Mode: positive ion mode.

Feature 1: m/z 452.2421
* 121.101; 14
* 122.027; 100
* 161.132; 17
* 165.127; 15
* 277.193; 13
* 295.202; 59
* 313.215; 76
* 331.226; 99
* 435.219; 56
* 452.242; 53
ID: Small ions: 165.127 C11H17O+, 161.132 C12H17+, 121.101 C9H13+. Retention 11.8 min.

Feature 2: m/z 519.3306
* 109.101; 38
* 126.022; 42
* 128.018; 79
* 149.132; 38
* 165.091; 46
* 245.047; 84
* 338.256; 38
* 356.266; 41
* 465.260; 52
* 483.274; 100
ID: Best ion formula, uncertain: C30H47O7+. Retention 11.8 min.
Peak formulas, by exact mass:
109.101 C8H13+
149.132 C11H17+
165.091 C10H13O2+
Ranked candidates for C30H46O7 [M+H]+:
33% Cucurbitacin F, CC(C)(O)C=CC(=O)C(C)(O)C1C(O)CC2(C)C3CC=C4C(CC(O)C(O)C4(C)C)C3(C)C(=O)CC12C
8% Cucurbitacin R, CC(C)(O)CCC(=O)C(C)(O)C1C(O)CC2(C)C3CC=C4C(CC(O)C(=O)C4(C)C)C3(C)C(=O)CC12C
59% none of these

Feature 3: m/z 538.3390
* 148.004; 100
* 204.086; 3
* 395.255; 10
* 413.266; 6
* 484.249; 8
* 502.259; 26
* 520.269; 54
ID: Likely formula C29H47NO8 ([M+H]+, ion C29H48NO8+). A better scan would help confirm this. Retention 11.8 min.

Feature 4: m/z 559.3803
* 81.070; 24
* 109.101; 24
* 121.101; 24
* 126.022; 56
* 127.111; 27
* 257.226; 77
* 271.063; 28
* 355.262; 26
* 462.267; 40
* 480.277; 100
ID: Small ions: 127.111 C8H15O+, 121.101 C9H13+, 109.101 C8H13+, 81.070 C6H9+. Retention 11.8 min.

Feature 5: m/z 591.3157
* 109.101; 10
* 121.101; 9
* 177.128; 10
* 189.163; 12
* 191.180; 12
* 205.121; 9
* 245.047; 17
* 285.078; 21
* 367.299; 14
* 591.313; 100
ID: Best ion formula, uncertain: C32H47O10+. Retention 11.8 min.
Peak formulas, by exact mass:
109.101 C8H13+
121.101 C9H13+
177.128 C12H17O+
189.163 C14H21+
191.180 C14H23+
205.121 C13H17O2+
367.299 C26H39O+
591.313 C32H47O10+ precursor

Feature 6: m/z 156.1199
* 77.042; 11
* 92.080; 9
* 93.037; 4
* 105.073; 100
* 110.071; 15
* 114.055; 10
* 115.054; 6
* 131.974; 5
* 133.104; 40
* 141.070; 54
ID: No confident match or formula. Retention 11.8 min.

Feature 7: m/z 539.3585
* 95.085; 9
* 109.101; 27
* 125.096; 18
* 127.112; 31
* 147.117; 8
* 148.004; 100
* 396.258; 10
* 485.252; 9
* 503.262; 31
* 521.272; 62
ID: Small ions: 147.117 C11H15+, 127.112 C8H15O+, 125.096 C8H13O+, 109.101 C8H13+, 95.085 C7H11+. Retention 11.8 min.

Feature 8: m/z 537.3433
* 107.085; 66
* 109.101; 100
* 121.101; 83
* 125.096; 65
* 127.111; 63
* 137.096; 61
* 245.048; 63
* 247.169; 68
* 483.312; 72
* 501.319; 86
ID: Likely formula C30H48O8 ([M+H]+, ion C30H49O8+). Retention 11.8 min.
Peak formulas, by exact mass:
107.085 C8H11+
109.101 C8H13+
121.101 C9H13+
125.096 C8H13O+
127.111 C8H15O+
137.096 C9H13O+
247.169 C16H23O2+
501.319 C30H45O6+ (2 H2O lost)

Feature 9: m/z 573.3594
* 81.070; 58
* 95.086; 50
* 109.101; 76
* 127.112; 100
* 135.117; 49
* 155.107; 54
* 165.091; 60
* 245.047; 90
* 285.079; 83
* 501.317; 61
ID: Small ions: 165.091 C10H13O2+, 155.107 C9H15O2+, 135.117 C10H15+, 127.112 C8H15O+, 109.101 C8H13+, 95.086 C7H11+, 81.070 C6H9+. Retention 11.9 min.

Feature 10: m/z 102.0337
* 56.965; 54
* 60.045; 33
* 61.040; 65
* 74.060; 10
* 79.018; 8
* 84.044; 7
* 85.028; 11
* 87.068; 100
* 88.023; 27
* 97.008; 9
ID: No annotation. Retention 11.9 min.

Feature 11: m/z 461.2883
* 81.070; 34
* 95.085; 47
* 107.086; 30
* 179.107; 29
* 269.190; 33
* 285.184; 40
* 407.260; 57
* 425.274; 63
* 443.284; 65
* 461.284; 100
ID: Small ions: 107.086 C8H11+, 95.085 C7H11+, 81.070 C6H9+. Retention 11.9 min.

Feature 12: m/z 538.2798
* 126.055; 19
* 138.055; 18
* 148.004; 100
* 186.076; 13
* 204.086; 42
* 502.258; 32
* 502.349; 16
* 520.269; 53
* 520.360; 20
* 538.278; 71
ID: Likely formula C26H45NO7S ([M+Na]+, ion C26H45NNaO7S+). Retention 11.9 min.
Peak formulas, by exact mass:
126.055 C6H8NO2+
138.055 C7H8NO2+
148.004 C2H7NNaO3S+
186.076 C8H12NO4+
204.086 C8H14NO5+
520.269 C26H43NNaO6S+ (H2O lost)
538.278 C26H45NNaO7S+ precursor
Ranked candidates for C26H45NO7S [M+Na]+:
7% taurohyocholic acid, CC(CCC(=O)NCCS(=O)(=O)O)C1CCC2C3C(O)C(O)C4CC(O)CCC4(C)C3CCC12C
5% CC(CCC(=O)NCCS(=O)(=O)O)C1CCC2C3CC(O)C4CC(O)CCC4(C)C3CC(O)C12C
5% CC(CCC(=O)NCCS(=O)(=O)O)C1CCC2C3(O)CCC4CC(O)CCC4(C)C3CC(O)C12C
83% none of these

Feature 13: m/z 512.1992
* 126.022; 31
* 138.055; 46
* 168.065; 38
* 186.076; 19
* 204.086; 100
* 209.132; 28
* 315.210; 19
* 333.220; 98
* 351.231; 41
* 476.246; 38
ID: Small ions: 168.065 C8H10NO3+, 138.055 C7H8NO2+. Retention 11.9 min.

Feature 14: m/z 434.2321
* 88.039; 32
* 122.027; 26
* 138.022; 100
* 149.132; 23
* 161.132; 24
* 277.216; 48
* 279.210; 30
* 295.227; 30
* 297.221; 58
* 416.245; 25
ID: Small ions: 161.132 C12H17+, 149.132 C11H17+, 88.039 C3H6NO2+. Retention 11.9 min.

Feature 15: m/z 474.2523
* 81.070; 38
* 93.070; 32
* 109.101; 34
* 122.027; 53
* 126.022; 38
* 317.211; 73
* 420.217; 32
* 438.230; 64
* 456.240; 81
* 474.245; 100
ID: Neutral losses: 2 H2O to 438.230. Small ions: 109.101 C8H13+, 93.070 C7H9+, 81.070 C6H9+. Retention 12.0 min.

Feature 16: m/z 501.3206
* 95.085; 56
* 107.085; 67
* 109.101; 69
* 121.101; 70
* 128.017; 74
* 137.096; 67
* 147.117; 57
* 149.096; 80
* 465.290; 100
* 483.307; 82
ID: Best ion formula, uncertain: C30H45O6+. Retention 12.0 min.
Peak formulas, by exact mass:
95.085 C7H11+
107.085 C8H11+
109.101 C8H13+
121.101 C9H13+
137.096 C9H13O+
147.117 C11H15+
149.096 C10H13O+

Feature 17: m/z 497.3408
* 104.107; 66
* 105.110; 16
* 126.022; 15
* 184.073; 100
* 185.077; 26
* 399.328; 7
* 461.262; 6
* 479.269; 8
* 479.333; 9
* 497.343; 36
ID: Best ion formula, uncertain: C24H51NO7P+. What was isolated is the M+1 isotope of that ion. Retention 12.0 min.

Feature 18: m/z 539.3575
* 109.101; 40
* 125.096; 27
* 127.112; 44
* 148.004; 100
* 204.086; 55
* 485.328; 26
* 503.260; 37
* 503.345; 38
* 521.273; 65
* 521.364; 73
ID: Best ion formula, uncertain: C30H51O8+. Another ion of the same compound would help confirm this. Retention 12.0 min.
Peak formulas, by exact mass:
109.101 C8H13+
125.096 C8H13O+
127.112 C8H15O+

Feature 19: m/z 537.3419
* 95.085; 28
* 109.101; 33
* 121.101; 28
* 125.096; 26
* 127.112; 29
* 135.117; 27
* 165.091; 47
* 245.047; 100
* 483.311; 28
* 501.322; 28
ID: Likely formula C30H48O8 ([M+H]+, ion C30H49O8+). A better scan would help confirm this. Retention 12.0 min.
Peak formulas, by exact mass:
95.085 C7H11+
109.101 C8H13+
121.101 C9H13+
125.096 C8H13O+
127.112 C8H15O+
135.117 C10H15+
165.091 C10H13O2+
483.311 C30H43O5+ (3 H2O lost)
501.322 C30H45O6+ (2 H2O lost)

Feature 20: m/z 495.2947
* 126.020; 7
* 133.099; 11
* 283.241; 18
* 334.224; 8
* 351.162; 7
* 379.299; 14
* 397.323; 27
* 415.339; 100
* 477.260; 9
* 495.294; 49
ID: Best ion formula, uncertain: C27H44NO5S+. What was isolated is the M+1 isotope of that ion. Retention 12.0 min.

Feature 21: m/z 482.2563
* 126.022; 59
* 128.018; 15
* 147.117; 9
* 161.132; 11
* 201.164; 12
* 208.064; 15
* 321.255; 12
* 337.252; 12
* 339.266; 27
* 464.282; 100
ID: Small ions: 161.132 C12H17+, 147.117 C11H15+. Retention 12.1 min.

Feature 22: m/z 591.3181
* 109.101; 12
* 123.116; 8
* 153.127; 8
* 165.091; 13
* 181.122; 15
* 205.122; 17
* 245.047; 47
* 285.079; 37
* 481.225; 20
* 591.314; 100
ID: Small ions: 153.127 C10H17O+, 123.116 C9H15+, 109.101 C8H13+. Retention 12.1 min.

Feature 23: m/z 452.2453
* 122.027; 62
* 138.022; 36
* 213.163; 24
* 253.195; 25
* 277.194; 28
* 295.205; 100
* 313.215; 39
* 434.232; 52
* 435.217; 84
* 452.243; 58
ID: Not annotated. Retention 12.1 min.

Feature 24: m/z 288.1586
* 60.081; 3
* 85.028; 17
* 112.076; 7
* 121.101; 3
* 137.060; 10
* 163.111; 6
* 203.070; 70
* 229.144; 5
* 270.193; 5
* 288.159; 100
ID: Tentatively Feruperin, COc1cc(C=CC=CC(=O)N2CCCCC2)ccc1O or a related isomer (C17H21NO3, [M+H]+). Retention 12.1 min.
Peak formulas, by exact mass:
60.081 C3H10N+
85.028 C4H5O2+
112.076 C6H10NO+ (C11H12O2 lost)
121.101 C9H13+ (C8H9NO3 lost)
137.060 C8H9O2+ (C9H13NO lost)
163.111 C11H15O+ (C6H7NO2 lost)
203.070 C12H11O3+ (C5H11N lost)
288.159 C17H22NO3+ precursor
Ranked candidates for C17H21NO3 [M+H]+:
45% Feruperin, COc1cc(C=CC=CC(=O)N2CCCCC2)ccc1O
5% COc1ccc(C=CC=CC(=O)N2CCCCC2)cc1O (in silico)
50% none of these

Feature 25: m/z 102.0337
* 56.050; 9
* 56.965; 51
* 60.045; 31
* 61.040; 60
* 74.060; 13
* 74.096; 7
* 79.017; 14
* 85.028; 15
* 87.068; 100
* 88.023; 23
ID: Unknown. Retention 12.1 min.

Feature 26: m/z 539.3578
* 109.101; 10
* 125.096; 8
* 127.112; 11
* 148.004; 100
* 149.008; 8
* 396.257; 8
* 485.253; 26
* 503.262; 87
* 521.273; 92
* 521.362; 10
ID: Small ions: 127.112 C8H15O+, 125.096 C8H13O+, 109.101 C8H13+. Retention 12.2 min.

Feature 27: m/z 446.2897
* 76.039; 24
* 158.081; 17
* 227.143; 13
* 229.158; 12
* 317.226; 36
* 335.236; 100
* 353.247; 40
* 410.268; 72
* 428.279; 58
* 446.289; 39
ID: Tentatively 7-oxo-glycodeoxycholate, CC(CCC(=O)NCC(=O)O)C1CCC2C3C(=O)CC4CC(O)CCC4(C)C3CC(O)C12C or a related isomer (C26H41NO6, [M+H-H2O]+). Retention 12.2 min.
Peak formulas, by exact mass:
76.039 C2H6NO2+
158.081 C7H12NO3+
227.143 C16H19O+
229.158 C16H21O+
317.226 C24H29+ (C2H11NO5 lost)
335.236 C24H31O+ (C2H9NO4 lost)
353.247 C24H33O2+ (C2H7NO3 lost)
410.268 C26H36NO3+ (2 H2O lost)
428.279 C26H38NO4+ (H2O lost)
446.289 C26H40NO5+ precursor
Ranked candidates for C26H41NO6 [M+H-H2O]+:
25% 7-oxo-glycodeoxycholate, CC(CCC(=O)NCC(=O)O)C1CCC2C3C(=O)CC4CC(O)CCC4(C)C3CC(O)C12C
75% none of these

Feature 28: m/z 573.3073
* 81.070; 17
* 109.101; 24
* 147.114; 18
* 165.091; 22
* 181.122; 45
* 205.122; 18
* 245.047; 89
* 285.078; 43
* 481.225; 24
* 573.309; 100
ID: Small ions: 109.101 C8H13+, 81.070 C6H9+. Ranked ion formulas (unconfirmed): C28H46N4NaO5S+, score 0.20. Retention 12.2 min.

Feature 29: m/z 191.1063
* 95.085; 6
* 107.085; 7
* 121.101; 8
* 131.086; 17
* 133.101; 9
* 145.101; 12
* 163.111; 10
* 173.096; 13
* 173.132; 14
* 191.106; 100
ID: Likely formula C12H14O2 ([M+H]+, ion C12H15O2+). Retention 12.2 min.
Peak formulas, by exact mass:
95.085 C7H11+ (C5H4O2 lost)
107.085 C8H11+ (C4H4O2 lost)
121.101 C9H13+ (C3H2O2 lost)
131.086 C10H11+ (C2H4O2 lost)
133.101 C10H13+ (C2H2O2 lost)
145.101 C11H13+ (CH2O2 lost)
163.111 C11H15O+ (CO lost)
173.096 C12H13O+ (H2O lost)
191.106 C12H15O2+ precursor
Ranked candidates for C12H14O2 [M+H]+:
10% Ligustilide, CCCC=C1OC(=O)C2=C1CCC=C2
90% none of these

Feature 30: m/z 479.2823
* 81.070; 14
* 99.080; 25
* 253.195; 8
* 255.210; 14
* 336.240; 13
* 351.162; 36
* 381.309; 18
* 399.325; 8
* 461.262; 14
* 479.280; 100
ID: Best ion formula, uncertain: C27H43O5S+. Retention 12.2 min.
Peak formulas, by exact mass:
81.070 C6H9+
99.080 C6H11O+
253.195 C19H25+
255.210 C19H27+
351.162 C19H27O4S+ (C8H16O lost)
399.325 C27H43O2+ (SO3 lost)
479.280 C27H43O5S+ precursor

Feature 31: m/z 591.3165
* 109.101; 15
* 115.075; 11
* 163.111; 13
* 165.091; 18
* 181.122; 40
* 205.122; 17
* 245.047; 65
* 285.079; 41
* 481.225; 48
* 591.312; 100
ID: Small ions: 165.091 C10H13O2+, 163.111 C11H15O+, 115.075 C6H11O2+, 109.101 C8H13+. Ranked ion formulas (unconfirmed): C33H43N4O6+, score 0.10. Retention 12.2 min.

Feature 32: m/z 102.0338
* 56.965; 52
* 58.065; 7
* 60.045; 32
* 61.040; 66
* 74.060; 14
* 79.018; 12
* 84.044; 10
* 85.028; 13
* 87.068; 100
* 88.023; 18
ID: Unassigned. Retention 12.3 min.

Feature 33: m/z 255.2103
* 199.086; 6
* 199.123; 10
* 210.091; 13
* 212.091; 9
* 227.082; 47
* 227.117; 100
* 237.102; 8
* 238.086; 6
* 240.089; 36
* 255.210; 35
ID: Ion formula C19H27+; adduct and structure open. A better scan would help confirm this. Retention 12.3 min.

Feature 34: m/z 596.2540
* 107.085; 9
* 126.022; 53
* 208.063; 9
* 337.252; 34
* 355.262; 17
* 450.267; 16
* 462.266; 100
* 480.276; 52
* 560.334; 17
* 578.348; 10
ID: Likely formula C26H45NO10S2 ([M+H]+, ion C26H46NO10S2+). Retention 12.3 min.
Peak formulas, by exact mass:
107.085 C8H11+
126.022 C2H8NO3S+
208.063 C7H14NO4S+
337.252 C24H33O+
355.262 C24H35O2+
450.267 C25H40NO4S+ (CH6O6S lost)
Ranked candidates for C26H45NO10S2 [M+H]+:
13% CC(CCC(=O)NCCS(=O)(=O)O)C1CCC2C3C(OS(=O)(=O)O)C(O)C4CC(O)CCC4(C)C3CCC12C
87% none of these

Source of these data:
Organism or sample type: Homo sapiens
Material: meconium
Method: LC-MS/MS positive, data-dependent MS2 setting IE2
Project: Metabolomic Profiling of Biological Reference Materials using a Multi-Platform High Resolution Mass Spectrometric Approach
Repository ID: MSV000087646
